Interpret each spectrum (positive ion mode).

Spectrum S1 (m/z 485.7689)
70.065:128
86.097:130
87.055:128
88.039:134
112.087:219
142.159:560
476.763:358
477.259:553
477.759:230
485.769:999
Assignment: By mass alone: 142.159 C9H20N+, 112.087 C5H10N3+, 88.039 C3H6NO2+, 87.055 C3H7N2O+, 86.097 C5H12N+, 70.065 C4H8N+. tR 8.0 min.

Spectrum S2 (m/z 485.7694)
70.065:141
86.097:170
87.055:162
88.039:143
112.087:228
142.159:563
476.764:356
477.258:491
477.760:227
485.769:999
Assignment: By mass alone: 142.159 C9H20N+, 112.087 C5H10N3+, 88.039 C3H6NO2+, 87.055 C3H7N2O+, 86.097 C5H12N+, 70.065 C4H8N+. tR 8.0 min.

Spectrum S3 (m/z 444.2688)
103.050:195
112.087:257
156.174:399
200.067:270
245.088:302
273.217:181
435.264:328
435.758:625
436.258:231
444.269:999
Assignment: By mass alone: 156.174 C10H22N+, 112.087 C5H10N3+, 103.050 C3H7N2O2+. tR 8.0 min.

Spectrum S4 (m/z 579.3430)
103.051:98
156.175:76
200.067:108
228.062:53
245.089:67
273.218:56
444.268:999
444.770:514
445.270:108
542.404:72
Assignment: By mass alone: 156.175 C10H22N+, 103.051 C3H7N2O2+. tR 8.1 min.

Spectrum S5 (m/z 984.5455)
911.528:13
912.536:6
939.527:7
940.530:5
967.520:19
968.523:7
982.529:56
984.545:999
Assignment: Mass differences fit NH3 to 967.520, CH3NO to 939.527. tR 8.0 min.

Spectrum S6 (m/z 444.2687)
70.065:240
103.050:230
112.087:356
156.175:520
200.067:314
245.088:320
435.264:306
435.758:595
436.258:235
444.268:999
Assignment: By mass alone: 156.175 C10H22N+, 112.087 C5H10N3+, 103.050 C3H7N2O2+, 70.065 C4H8N+. tR 8.1 min.

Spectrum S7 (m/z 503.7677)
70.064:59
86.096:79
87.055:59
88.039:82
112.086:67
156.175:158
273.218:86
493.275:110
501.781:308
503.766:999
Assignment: By mass alone: 156.175 C10H22N+, 88.039 C3H6NO2+, 87.055 C3H7N2O+, 86.096 C5H12N+. tR 8.0 min.

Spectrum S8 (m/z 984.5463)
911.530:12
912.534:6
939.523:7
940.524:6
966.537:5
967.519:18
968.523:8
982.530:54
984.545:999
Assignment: Mass differences fit NH3 to 967.519, CH3NO to 939.523. tR 8.0 min.

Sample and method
Organism or sample type: Pseudoalteromonas
Instrument: impact II
Material: bacterial culture from coral isolate
Extract: dried (lyophilized) material
